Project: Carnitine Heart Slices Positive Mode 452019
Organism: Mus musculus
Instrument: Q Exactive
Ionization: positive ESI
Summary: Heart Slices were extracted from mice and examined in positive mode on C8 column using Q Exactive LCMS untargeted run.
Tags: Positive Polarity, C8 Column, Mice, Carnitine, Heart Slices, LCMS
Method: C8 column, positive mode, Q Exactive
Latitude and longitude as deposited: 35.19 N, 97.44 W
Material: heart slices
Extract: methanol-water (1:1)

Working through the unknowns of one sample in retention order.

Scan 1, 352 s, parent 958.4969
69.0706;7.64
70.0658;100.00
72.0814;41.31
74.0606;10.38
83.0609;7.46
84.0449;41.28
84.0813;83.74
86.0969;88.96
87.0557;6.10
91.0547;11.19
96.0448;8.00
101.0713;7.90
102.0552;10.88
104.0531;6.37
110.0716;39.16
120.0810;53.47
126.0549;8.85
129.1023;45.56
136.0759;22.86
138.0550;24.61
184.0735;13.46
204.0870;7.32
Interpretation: By mass alone: 136.0759 C8H10NO+, 120.0810 C8H10N+, 110.0716 C5H8N3+, 102.0552 C4H8NO2+, 101.0713 C4H9N2O+, 96.0448 C5H6NO+, 91.0547 C7H7+, 87.0557 C3H7N2O+, 86.0969 C5H12N+, 84.0813 C5H10N+, 84.0449 C4H6NO+, 83.0609 C4H7N2+, 74.0606 C3H8NO+, 72.0814 C4H10N+, 70.0658 C4H8N+, 69.0706 C5H9+. Possible markers: 136.0759 (tyrosine immonium), 120.0810 (phenylalanine immonium), 110.0716 (histidine immonium).

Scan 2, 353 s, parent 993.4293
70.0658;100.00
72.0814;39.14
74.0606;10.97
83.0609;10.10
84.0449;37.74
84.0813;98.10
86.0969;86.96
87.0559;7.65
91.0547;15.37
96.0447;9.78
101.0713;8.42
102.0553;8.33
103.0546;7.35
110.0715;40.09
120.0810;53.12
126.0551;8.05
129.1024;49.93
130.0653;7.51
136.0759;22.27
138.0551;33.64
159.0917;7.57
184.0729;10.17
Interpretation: By mass alone: 159.0917 C10H11N2+, 136.0759 C8H10NO+, 130.0653 C9H8N+, 129.1024 C6H13N2O+, 120.0810 C8H10N+, 110.0715 C5H8N3+, 103.0546 C8H7+, 102.0553 C4H8NO2+, 101.0713 C4H9N2O+, 96.0447 C5H6NO+, 91.0547 C7H7+, 87.0559 C3H7N2O+, 86.0969 C5H12N+, 84.0813 C5H10N+, 84.0449 C4H6NO+, 83.0609 C4H7N2+, 74.0606 C3H8NO+, 72.0814 C4H10N+, 70.0658 C4H8N+. Possible markers: 136.0759 (tyrosine immonium), 120.0810 (phenylalanine immonium), 110.0715 (histidine immonium).

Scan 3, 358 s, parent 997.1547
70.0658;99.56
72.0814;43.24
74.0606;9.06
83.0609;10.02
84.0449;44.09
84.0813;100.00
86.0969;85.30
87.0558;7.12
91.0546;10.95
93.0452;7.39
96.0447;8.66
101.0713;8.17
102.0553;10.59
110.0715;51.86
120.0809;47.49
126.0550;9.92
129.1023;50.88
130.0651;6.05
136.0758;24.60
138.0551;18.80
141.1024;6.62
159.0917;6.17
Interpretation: By mass alone: 159.0917 C10H11N2+, 141.1024 C7H13N2O+, 130.0651 C9H8N+, 120.0809 C8H10N+, 110.0715 C5H8N3+, 102.0553 C4H8NO2+, 101.0713 C4H9N2O+, 96.0447 C5H6NO+, 93.0452 C5H5N2+, 91.0546 C7H7+, 87.0558 C3H7N2O+, 86.0969 C5H12N+, 84.0813 C5H10N+, 84.0449 C4H6NO+, 83.0609 C4H7N2+, 74.0606 C3H8NO+, 72.0814 C4H10N+, 70.0658 C4H8N+. Possible markers: 120.0809 (phenylalanine immonium), 110.0715 (histidine immonium), 86.0969 (leucine or isoleucine immonium).

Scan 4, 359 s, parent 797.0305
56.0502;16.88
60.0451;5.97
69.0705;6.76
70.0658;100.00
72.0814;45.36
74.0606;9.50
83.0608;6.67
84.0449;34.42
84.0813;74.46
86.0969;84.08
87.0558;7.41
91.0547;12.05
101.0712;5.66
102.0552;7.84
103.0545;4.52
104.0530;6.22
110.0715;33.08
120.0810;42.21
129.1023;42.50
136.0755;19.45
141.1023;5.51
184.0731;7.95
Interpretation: By mass alone: 120.0810 C8H10N+, 110.0715 C5H8N3+, 102.0552 C4H8NO2+, 101.0712 C4H9N2O+, 91.0547 C7H7+, 87.0558 C3H7N2O+, 86.0969 C5H12N+, 84.0813 C5H10N+, 84.0449 C4H6NO+, 83.0608 C4H7N2+, 74.0606 C3H8NO+, 72.0814 C4H10N+, 70.0658 C4H8N+, 69.0705 C5H9+, 60.0451 C2H6NO+, 56.0502 C3H6N+. Possible markers: 120.0810 (phenylalanine immonium), 110.0715 (histidine immonium), 84.0813 (lysine or pipecolate immonium).

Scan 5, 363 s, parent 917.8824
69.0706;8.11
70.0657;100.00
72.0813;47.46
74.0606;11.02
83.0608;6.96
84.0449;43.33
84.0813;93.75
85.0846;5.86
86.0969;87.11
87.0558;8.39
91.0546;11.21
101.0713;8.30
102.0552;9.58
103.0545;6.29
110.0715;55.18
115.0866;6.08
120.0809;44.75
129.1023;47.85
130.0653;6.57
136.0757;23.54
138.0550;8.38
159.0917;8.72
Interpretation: By mass alone: 159.0917 C10H11N2+, 130.0653 C9H8N+, 120.0809 C8H10N+, 115.0866 C5H11N2O+, 110.0715 C5H8N3+, 103.0545 C8H7+, 102.0552 C4H8NO2+, 101.0713 C4H9N2O+, 91.0546 C7H7+, 87.0558 C3H7N2O+, 86.0969 C5H12N+, 84.0813 C5H10N+, 84.0449 C4H6NO+, 83.0608 C4H7N2+, 74.0606 C3H8NO+, 72.0813 C4H10N+, 70.0657 C4H8N+, 69.0706 C5H9+. Possible markers: 120.0809 (phenylalanine immonium), 110.0715 (histidine immonium), 86.0969 (leucine or isoleucine immonium).

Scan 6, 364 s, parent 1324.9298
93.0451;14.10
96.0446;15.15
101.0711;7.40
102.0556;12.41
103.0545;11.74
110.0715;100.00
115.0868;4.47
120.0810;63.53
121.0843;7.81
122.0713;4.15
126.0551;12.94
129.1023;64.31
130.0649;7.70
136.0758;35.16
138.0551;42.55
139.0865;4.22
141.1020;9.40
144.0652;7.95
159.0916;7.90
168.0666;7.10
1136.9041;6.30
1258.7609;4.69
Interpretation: By mass alone: 168.0666 C8H10NO3+, 159.0916 C10H11N2+, 130.0649 C9H8N+, 126.0551 C6H8NO2+, 120.0810 C8H10N+, 110.0715 C5H8N3+, 103.0545 C8H7+, 102.0556 C4H8NO2+, 101.0711 C4H9N2O+, 96.0446 C5H6NO+, 93.0451 C5H5N2+. Possible markers: 120.0810 (phenylalanine immonium), 110.0715 (histidine immonium).

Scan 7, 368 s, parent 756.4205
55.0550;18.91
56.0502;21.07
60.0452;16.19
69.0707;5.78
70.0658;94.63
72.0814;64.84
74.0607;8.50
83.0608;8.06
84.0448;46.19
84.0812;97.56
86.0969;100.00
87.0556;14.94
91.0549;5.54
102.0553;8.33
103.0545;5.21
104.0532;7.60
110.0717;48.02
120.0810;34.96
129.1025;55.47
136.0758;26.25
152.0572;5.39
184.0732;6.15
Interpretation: By mass alone: 129.1025 C6H13N2O+, 120.0810 C8H10N+, 110.0717 C5H8N3+, 103.0545 C8H7+, 102.0553 C4H8NO2+, 91.0549 C7H7+, 87.0556 C3H7N2O+, 86.0969 C5H12N+, 84.0812 C5H10N+, 84.0448 C4H6NO+, 83.0608 C4H7N2+, 74.0607 C3H8NO+, 72.0814 C4H10N+, 70.0658 C4H8N+, 69.0707 C5H9+, 60.0452 C2H6NO+, 56.0502 C3H6N+, 55.0550 C4H7+. Possible markers: 120.0810 (phenylalanine immonium), 110.0717 (histidine immonium), 84.0812 (lysine or pipecolate immonium).

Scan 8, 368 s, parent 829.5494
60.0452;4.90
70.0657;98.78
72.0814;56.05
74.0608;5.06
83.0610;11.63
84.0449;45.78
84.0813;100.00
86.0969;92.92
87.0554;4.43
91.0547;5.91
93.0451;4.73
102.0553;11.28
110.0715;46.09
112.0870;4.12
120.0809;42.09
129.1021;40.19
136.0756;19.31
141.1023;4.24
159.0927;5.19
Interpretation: By mass alone: 159.0927 C10H11N2+, 120.0809 C8H10N+, 110.0715 C5H8N3+, 102.0553 C4H8NO2+, 91.0547 C7H7+, 86.0969 C5H12N+, 84.0813 C5H10N+, 84.0449 C4H6NO+, 83.0610 C4H7N2+, 74.0608 C3H8NO+, 72.0814 C4H10N+, 70.0657 C4H8N+. Possible markers: 120.0809 (phenylalanine immonium), 110.0715 (histidine immonium), 86.0969 (leucine or isoleucine immonium).

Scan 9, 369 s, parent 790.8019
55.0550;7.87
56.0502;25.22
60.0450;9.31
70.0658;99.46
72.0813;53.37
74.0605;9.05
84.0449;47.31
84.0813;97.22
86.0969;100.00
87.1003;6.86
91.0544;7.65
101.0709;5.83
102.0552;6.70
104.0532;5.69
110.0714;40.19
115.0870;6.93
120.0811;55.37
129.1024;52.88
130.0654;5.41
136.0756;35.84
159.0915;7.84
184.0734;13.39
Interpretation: By mass alone: 159.0915 C10H11N2+, 130.0654 C9H8N+, 129.1024 C6H13N2O+, 120.0811 C8H10N+, 115.0870 C5H11N2O+, 110.0714 C5H8N3+, 102.0552 C4H8NO2+, 101.0709 C4H9N2O+, 91.0544 C7H7+, 86.0969 C5H12N+, 84.0813 C5H10N+, 84.0449 C4H6NO+, 74.0605 C3H8NO+, 72.0813 C4H10N+, 70.0658 C4H8N+, 60.0450 C2H6NO+, 56.0502 C3H6N+, 55.0550 C4H7+. Possible markers: 120.0811 (phenylalanine immonium), 110.0714 (histidine immonium), 84.0813 (lysine or pipecolate immonium).

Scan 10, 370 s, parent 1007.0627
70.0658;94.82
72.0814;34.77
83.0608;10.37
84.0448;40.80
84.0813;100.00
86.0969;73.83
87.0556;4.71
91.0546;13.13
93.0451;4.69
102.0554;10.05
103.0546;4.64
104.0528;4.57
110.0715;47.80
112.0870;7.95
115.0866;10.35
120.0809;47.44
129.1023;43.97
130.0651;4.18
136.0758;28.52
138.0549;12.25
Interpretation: By mass alone: 120.0809 C8H10N+, 115.0866 C5H11N2O+, 112.0870 C5H10N3+, 110.0715 C5H8N3+, 102.0554 C4H8NO2+, 91.0546 C7H7+, 86.0969 C5H12N+, 84.0813 C5H10N+, 84.0448 C4H6NO+, 83.0608 C4H7N2+, 72.0814 C4H10N+, 70.0658 C4H8N+. Possible markers: 120.0809 (phenylalanine immonium), 110.0715 (histidine immonium), 86.0969 (leucine or isoleucine immonium).

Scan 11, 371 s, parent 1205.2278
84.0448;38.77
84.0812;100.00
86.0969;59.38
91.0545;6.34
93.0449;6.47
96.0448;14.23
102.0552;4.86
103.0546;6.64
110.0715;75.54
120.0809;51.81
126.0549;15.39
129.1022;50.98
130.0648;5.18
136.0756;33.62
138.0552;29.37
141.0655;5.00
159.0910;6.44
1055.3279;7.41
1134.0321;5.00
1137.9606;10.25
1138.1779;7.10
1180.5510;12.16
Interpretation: By mass alone: 138.0552 C7H8NO2+, 120.0809 C8H10N+, 110.0715 C5H8N3+, 103.0546 C8H7+, 96.0448 C5H6NO+, 93.0449 C5H5N2+, 91.0545 C7H7+, 86.0969 C5H12N+, 84.0812 C5H10N+, 84.0448 C4H6NO+. Possible markers: 120.0809 (phenylalanine immonium), 110.0715 (histidine immonium), 86.0969 (leucine or isoleucine immonium).

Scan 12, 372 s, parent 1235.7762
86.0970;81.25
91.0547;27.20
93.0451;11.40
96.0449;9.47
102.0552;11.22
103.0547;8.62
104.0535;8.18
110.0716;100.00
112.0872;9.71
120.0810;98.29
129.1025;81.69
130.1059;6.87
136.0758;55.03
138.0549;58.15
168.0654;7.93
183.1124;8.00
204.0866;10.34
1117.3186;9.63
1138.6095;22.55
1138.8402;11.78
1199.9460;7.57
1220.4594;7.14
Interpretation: By mass alone: 129.1025 C6H13N2O+, 120.0810 C8H10N+, 112.0872 C5H10N3+, 110.0716 C5H8N3+, 103.0547 C8H7+, 102.0552 C4H8NO2+, 96.0449 C5H6NO+, 93.0451 C5H5N2+, 91.0547 C7H7+, 86.0970 C5H12N+. Possible markers: 120.0810 (phenylalanine immonium), 110.0716 (histidine immonium), 91.0547 (benzyl or tropylium).

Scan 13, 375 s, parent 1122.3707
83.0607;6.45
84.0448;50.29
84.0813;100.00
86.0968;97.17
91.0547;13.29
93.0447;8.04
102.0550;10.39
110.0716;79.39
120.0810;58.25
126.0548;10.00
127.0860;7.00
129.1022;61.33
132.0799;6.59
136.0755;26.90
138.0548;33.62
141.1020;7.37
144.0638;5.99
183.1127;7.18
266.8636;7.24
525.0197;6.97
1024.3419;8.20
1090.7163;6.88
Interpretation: By mass alone: 120.0810 C8H10N+, 110.0716 C5H8N3+, 102.0550 C4H8NO2+, 93.0447 C5H5N2+, 91.0547 C7H7+, 86.0968 C5H12N+, 84.0813 C5H10N+, 84.0448 C4H6NO+, 83.0607 C4H7N2+. Possible markers: 120.0810 (phenylalanine immonium), 110.0716 (histidine immonium), 86.0968 (leucine or isoleucine immonium).
